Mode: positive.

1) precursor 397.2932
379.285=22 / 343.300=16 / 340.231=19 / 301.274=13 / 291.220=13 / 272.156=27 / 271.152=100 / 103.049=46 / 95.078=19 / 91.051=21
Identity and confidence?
Ion formula probably C23H41O5+. Another ion of the same compound would help confirm this. RT = 26.0 min

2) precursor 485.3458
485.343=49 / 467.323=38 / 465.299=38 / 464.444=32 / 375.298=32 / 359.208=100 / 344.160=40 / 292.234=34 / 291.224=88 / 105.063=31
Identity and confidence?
Ion formula probably C27H49O7+. Another ion of the same compound would help confirm this. Much of the strong signal is not assigned to this ion. RT = 25.9 min

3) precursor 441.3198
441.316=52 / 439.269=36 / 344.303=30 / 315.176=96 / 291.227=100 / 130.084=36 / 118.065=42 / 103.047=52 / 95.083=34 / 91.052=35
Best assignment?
Ion formula probably C25H45O6+. Another ion of the same compound would help confirm this. Much of the strong signal is not assigned to this ion. RT = 26.0 min

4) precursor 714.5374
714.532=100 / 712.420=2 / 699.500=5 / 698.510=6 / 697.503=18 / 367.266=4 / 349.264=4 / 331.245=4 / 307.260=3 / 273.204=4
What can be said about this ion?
Neutral losses: NH3 to 697.503. RT = 26.6 min

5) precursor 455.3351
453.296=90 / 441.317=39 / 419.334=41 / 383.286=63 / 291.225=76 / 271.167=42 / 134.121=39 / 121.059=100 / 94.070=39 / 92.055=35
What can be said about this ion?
Ion formula probably C26H47O6+. Another ion of the same compound would help confirm this. Much of the strong signal is not assigned to this ion. RT = 27.1 min

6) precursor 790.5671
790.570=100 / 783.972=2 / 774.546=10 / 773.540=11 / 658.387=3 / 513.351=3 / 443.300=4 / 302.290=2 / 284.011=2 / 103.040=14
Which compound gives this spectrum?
Neutral losses: NH3 to 773.540. RT = 26.4 min

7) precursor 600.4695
600.466=66 C30H66NO10+ precursor / 587.415=15 / 585.452=9 / 584.443=34 / 583.441=100 C30H63O10+ (NH3 lost) / 415.251=26 C18H39O10+ (C12H27N lost) / 371.222=5 C16H35O9+ / 309.189=8 C14H29O7+ / 301.272=16 C18H37O3+ / 133.086=10 C6H13O3+
What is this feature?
[M+NH4]+ of C30H62O10; a weak lead is Polidocanol, CCCCCCCCCCCCOCCOCCOCCOCCOCCOCCOCCOCCOCCO or something close to it. Confidence 0.69. RT = 26.9 min.
Structure candidates for C30H62O10 [M+NH4]+, most likely first: 69% Polidocanol, CCCCCCCCCCCCOCCOCCOCCOCCOCCOCCOCCOCCOCCO | 31% other

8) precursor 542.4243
542.424=27 C27H60NO9+ precursor / 526.400=23 / 525.398=100 C27H57O9+ (NH3 lost) / 481.370=6 C25H53O8+ (C2H7NO lost) / 403.235=7 / 372.232=7 / 371.223=41 C16H35O9+ (C11H25N lost) / 327.200=8 C14H31O8+ / 287.256=19 C17H35O3+ / 133.086=7 C6H13O3+
Annotation?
Likely formula C27H56O9 ([M+NH4]+, ion C27H60NO9+). Confidence 0.73. RT = 25.3 min.
Structure candidates for C27H56O9 [M+NH4]+, most likely first: 49% CCCCCCCCCCCOCCOCCOCCOCCOCCOCCOCCOCCO | 51% other

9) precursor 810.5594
810.556=100 C41H80NO14+ precursor / 796.554=2 / 795.541=8 / 794.532=27 / 793.527=14 C41H77O14+ (NH3 lost) / 335.259=2 / 292.236=3 / 291.229=6 C19H31O2+ / 133.087=4 C6H13O3+ / 121.061=6
Identity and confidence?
Likely formula C41H76O14 ([M+NH4]+, ion C41H80NO14+). Confidence 0.85. RT = 25.1 min.
Structure candidates for C41H76O14 [M+NH4]+, most likely first: 52% CCCCCCCCCc1ccc(OCCOCCOCCOCCOCCOCCOCCOCCOCCOCCOCCOCCOCCO)cc1 | 4% CCC(C)CCC(CC)c1ccc(OCCOCCOCCOCCOCCOCCOCCOCCOCCOCCOCCOCCOCCO)cc1 | 44% other

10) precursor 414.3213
397.295=10 C23H41O5+ (NH3 lost) / 341.284=4 / 292.233=3 / 291.226=11 / 272.154=12 / 271.154=100 C14H23O5+ (C9H21N lost) / 121.062=8 / 118.077=4 / 103.048=5 / 91.054=4 C7H7+
Annotation?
[M+NH4]+ of C23H40O5; a weak lead is CCCCCCC(C)(C)c1ccc(OCCOCCOCCOCCO)cc1 or something close to it. Confidence 0.51. RT = 25.8 min.
Structure candidates for C23H40O5 [M+NH4]+, most likely first: 41% CCCCCCC(C)(C)c1ccc(OCCOCCOCCOCCO)cc1 | 59% other

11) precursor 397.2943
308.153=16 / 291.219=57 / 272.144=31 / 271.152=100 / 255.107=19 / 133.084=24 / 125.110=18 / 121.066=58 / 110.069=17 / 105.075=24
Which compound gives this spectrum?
Ion formula probably C23H41O5+. RT = 26.0 min

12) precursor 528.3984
528.403=35 C28H54N3O6+ precursor / 511.378=22 / 510.391=46 C28H52N3O5+ (H2O lost) / 500.402=19 C27H54N3O5+ (CO lost) / 477.335=49 / 459.325=100 / 384.312=51 / 273.146=24 C17H21O3+ / 272.159=18 C12H22N3O4+ / 105.068=70 C8H9+
Identity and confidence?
Likely formula C28H53N3O6 ([M+H]+, ion C28H54N3O6+). Confidence 0.75. RT = 25.6 min

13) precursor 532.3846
532.384=33 C28H54NO8+ precursor / 516.359=31 / 515.358=100 C28H51O8+ (NH3 lost) / 404.237=15 / 403.232=81 C20H35O8+ (C8H19N lost) / 321.241=19 / 315.180=7 C16H27O6+ / 277.217=26 C18H29O2+ / 133.084=10 / 121.063=10 C8H9O+
Which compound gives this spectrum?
[M+NH4]+ of C28H50O8; best candidate, uncertain: CC(C)(C)CC(C)(C)c1ccc(OCCOCCOCCOCCOCCOCCOCCO)cc1. Confidence 0.63. RT = 23.9 min.
Structure candidates for C28H50O8 [M+NH4]+, most likely first: 63% CC(C)(C)CC(C)(C)c1ccc(OCCOCCOCCOCCOCCOCCOCCO)cc1 | 3% CCCCCC(C)(C)c1ccc(OCCOCCOCCOCCOCCOCCOCCO)cc1 | 34% other

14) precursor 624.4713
624.476=20 / 622.440=5 / 590.435=14 / 589.429=45 C32H61O9+ (H2O + NH3 lost) / 327.202=36 C14H31O8+ / 325.273=6 C20H37O3+ / 309.267=5 / 308.268=20 / 307.262=100 C20H35O2+ / 95.084=5 C7H11+
What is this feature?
Ion formula probably C32H66NO10+. Confidence 0.50. RT = 23.9 min.
Structure candidates for C32H62O10 [M+NH4]+, most likely first: 13% CCCCCCC(O)CC=CCCCCCCCC(=O)OCCOCCOCCOCCOCCOCCOCCO (in silico) | 87% other

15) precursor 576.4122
576.411=79 C30H58NO9+ precursor / 561.398=9 / 560.388=35 / 559.383=100 C30H55O9+ (NH3 lost) / 448.260=5 / 447.261=40 C22H39O9+ (C8H19N lost) / 321.239=11 / 278.224=6 / 277.219=19 / 121.070=5
Best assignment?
[M+NH4]+ of C30H54O9; best candidate, uncertain: Anapoe-X-114, CC(C)(C)CC(C)(C)c1ccc(OCCOCCOCCOCCOCCOCCOCCOCCO)cc1. Confidence 0.61. RT = 23.7 min.
Structure candidates for C30H54O9 [M+NH4]+, most likely first: 61% Anapoe-X-114, CC(C)(C)CC(C)(C)c1ccc(OCCOCCOCCOCCOCCOCCOCCOCCO)cc1 | 39% other

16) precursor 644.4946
644.494=100 C32H70NO11+ precursor / 629.469=6 / 628.470=29 / 627.467=76 C32H67O11+ (NH3 lost) / 583.447=3 / 459.278=12 C20H43O11+ (C12H27N lost) / 353.213=4 / 309.191=3 C14H29O7+ / 301.274=12 C18H37O3+ / 133.086=7 C6H13O3+
What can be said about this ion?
Likely formula C32H66O11 ([M+NH4]+, ion C32H70NO11+). Confidence 0.78. RT = 26.9 min.
Structure candidates for C32H66O11 [M+NH4]+, most likely first: 49% CCCCCCCCCCCCOCCOCCOCCOCCOCCOCCOCCOCCOCCOCCO | 51% other

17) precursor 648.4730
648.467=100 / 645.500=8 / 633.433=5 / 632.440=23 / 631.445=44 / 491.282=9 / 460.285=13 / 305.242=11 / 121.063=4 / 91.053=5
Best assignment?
Ion formula probably C34H66NO10+. This scan alone may not settle the call. RT = 26.4 min

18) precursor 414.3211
397.294=8 C23H41O5+ (NH3 lost) / 291.232=10 / 273.159=3 / 272.157=12 / 271.155=100 C14H23O5+ (C9H21N lost) / 165.092=2 / 133.086=7 / 121.063=23 C8H9O+ / 103.053=5 C8H7+ / 91.050=3
Best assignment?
[M+NH4]+ of C23H40O5; a weak lead is CCCCCCC(C)(C)c1ccc(OCCOCCOCCOCCO)cc1 or something close to it. Confidence 0.51. RT = 26.0 min.
Structure candidates for C23H40O5 [M+NH4]+, most likely first: 41% CCCCCCC(C)(C)c1ccc(OCCOCCOCCOCCO)cc1 | 59% other

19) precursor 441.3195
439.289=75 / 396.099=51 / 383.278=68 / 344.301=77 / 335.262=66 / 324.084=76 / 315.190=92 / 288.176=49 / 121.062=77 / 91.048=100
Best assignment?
Ion formula probably C25H45O6+. Another ion of the same compound would help confirm this. Much of the strong signal is not assigned to this ion. RT = 25.9 min

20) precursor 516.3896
500.364=23 / 499.361=65 C28H51O7+ (NH3 lost) / 433.148=16 / 373.220=13 C19H33O7+ (C9H21N lost) / 360.210=15 / 359.207=100 C18H31O7+ (C10H23N lost) / 335.252=10 / 305.246=36 / 291.229=24 / 121.065=11 C8H9O+
Annotation?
Likely formula C28H50O7 ([M+NH4]+, ion C28H54NO7+). Confidence 0.79. RT = 26.8 min.
Structure candidates for C28H50O7 [M+NH4]+, most likely first: 18% CCCCCCCCCCc1ccc(OCCOCCOCCOCCOCCOCCO)cc1 | 82% other

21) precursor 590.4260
590.424=65 C31H60NO9+ precursor / 575.405=8 / 574.401=38 / 573.399=100 C31H57O9+ (NH3 lost) / 448.262=9 / 447.258=31 C22H39O9+ (C9H21N lost) / 335.257=18 / 291.232=32 C19H31O2+ / 133.085=9 / 121.064=9 C8H9O+
Best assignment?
Ion formula probably C31H60NO9+. Confidence 0.57. RT = 25.6 min.
Structure candidates for C31H56O9 [M+NH4]+, most likely first: 13% CCCCCCCCCc1ccc(OCCOCCOCCOCCOCCOCCOCCOCCO)cc1 | 7% CCCCCCC(C)(C)c1ccc(OCCOCCOCCOCCOCCOCCOCCOCCO)cc1 | 80% other

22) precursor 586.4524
586.450=73 C29H64NO10+ precursor / 584.500=25 / 573.396=18 / 571.421=11 / 570.431=37 / 569.426=100 C29H61O10+ (NH3 lost) / 415.254=28 C18H39O10+ (C11H25N lost) / 309.191=9 C14H29O7+ / 287.257=18 C17H35O3+ / 133.082=9
What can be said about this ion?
Likely formula C29H60O10 ([M+NH4]+, ion C29H64NO10+). Likely class: Organooxygen compounds. This scan alone may not settle the call. Confidence 0.78. RT = 25.2 min.
Structure candidates for C29H60O10 [M+NH4]+, most likely first: 35% CCCCCCCCCCCOCCOCCOCCOCCOCCOCCOCCOCCOCCO | 65% other

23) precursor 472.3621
456.337=12 / 455.336=44 C26H47O6+ (NH3 lost) / 329.194=35 C17H29O6+ (C9H21N lost) / 316.177=12 C15H26NO6+ (C11H24 lost) / 315.181=93 C16H27O6+ (C10H23N lost) / 311.184=23 / 305.250=14 / 292.234=20 / 291.231=100 / 121.066=13 C8H9O+
Annotation?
Likely formula C26H46O6 ([M+NH4]+, ion C26H50NO6+). Confidence 0.77. RT = 27.1 min

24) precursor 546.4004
546.397=22 C29H56NO8+ precursor / 530.377=27 / 529.373=100 C29H53O8+ (NH3 lost) / 404.237=13 / 403.230=66 C20H35O8+ (C9H21N lost) / 359.206=8 C18H31O7+ (C11H25NO lost) / 335.258=19 / 291.233=24 C19H31O2+ / 133.085=7 / 121.063=8 C8H9O+
Identity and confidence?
Likely formula C29H52O8 ([M+NH4]+, ion C29H56NO8+). Likely class: Benzene and substituted derivatives. Confidence 0.89. RT = 25.4 min.
Structure candidates for C29H52O8 [M+NH4]+, most likely first: 8% CCCCCCC(C)(C)c1ccc(OCCOCCOCCOCCOCCOCCOCCO)cc1 | 5% CCCCCCCCCc1ccc(OCCOCCOCCOCCOCCOCCOCCO)cc1 | 87% other

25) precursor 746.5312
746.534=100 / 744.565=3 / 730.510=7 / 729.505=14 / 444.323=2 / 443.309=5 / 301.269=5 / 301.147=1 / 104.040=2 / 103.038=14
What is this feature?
Neutral losses: NH3 to 729.505. By mass alone: 103.038 C4H7O3+. Formula candidates: C42H72N3O8+ (score 0.27, explains 87%). RT = 26.5 min

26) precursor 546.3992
546.398=29 C29H56NO8+ precursor / 530.376=32 / 529.372=100 C29H53O8+ (NH3 lost) / 404.237=15 / 403.232=71 C20H35O8+ (C9H21N lost) / 335.257=19 / 315.179=9 C16H27O6+ / 291.231=45 C19H31O2+ / 133.085=18 / 121.065=14 C8H9O+
Best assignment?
Likely formula C29H52O8 ([M+NH4]+, ion C29H56NO8+). Likely class: Benzene and substituted derivatives. Confidence 0.89. RT = 25.8 min.
Structure candidates for C29H52O8 [M+NH4]+, most likely first: 8% CCCCCCC(C)(C)c1ccc(OCCOCCOCCOCCOCCOCCOCCO)cc1 | 5% CCCCCCCCCc1ccc(OCCOCCOCCOCCOCCOCCOCCO)cc1 | 87% other

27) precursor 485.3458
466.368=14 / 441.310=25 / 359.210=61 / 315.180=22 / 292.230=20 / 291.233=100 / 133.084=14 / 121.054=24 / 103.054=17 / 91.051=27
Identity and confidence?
Ion formula probably C27H49O7+. Another ion of the same compound would help confirm this. RT = 26.0 min

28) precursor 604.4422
604.441=100 C32H62NO9+ precursor / 588.416=37 / 587.414=78 C32H59O9+ (NH3 lost) / 569.409=13 / 447.258=22 C22H39O9+ (C10H23N lost) / 443.260=8 / 335.256=14 / 305.245=14 C20H33O2+ / 291.230=23 C19H31O2+ / 121.063=9 C8H9O+
Annotation?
Likely formula C32H58O9 ([M+NH4]+, ion C32H62NO9+). Confidence 0.89. RT = 26.7 min

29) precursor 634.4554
634.451=100 C33H64NO10+ precursor / 619.435=5 / 618.429=24 / 617.424=71 C33H61O10+ (NH3 lost) / 492.290=3 / 491.283=13 C24H43O10+ (C9H21N lost) / 335.254=7 C21H35O3+ / 291.232=12 C19H31O2+ / 121.069=3 / 107.083=2
What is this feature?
[M+NH4]+ of C33H60O10; best candidate, uncertain: Nonoxynol-9, CCCCCCCCCc1ccc(OCCOCCOCCOCCOCCOCCOCCOCCOCCO)cc1. Confidence 0.52. RT = 25.2 min.
Structure candidates for C33H60O10 [M+NH4]+, most likely first: 52% Nonoxynol-9, CCCCCCCCCc1ccc(OCCOCCOCCOCCOCCOCCOCCOCCOCCO)cc1 | 8% CCC(C)CCC(CC)c1ccc(OCCOCCOCCOCCOCCOCCOCCOCCOCCO)cc1 | 7% CCC(C)CC(C)(CC)c1ccc(OCCOCCOCCOCCOCCOCCOCCOCCOCCO)cc1 | 3% CCCCCCC(C)(C)c1ccc(OCCOCCOCCOCCOCCOCCOCCOCCOCCO)cc1 | 30% other

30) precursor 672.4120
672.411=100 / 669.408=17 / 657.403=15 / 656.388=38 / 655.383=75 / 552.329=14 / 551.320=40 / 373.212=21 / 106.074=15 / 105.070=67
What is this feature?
Neutral losses: NH3 to 655.383. RT = 24.0 min

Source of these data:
Sample origin: Bacillus tequilensis
Instrument: micrOTOF-Q II
Preparation in this study: Cultivation in A1 liquid medium, ethyl acetate extraction, LC-MS on micrOTOF-Q II.
This injection: material: bacterial culture extract; strain: BRB-191; method: micrOTOF-Q II; extract: ethyl acetate; medium: A1 liquid medium
Dataset: Marine Bacteria from Sao / Brazil
MassIVE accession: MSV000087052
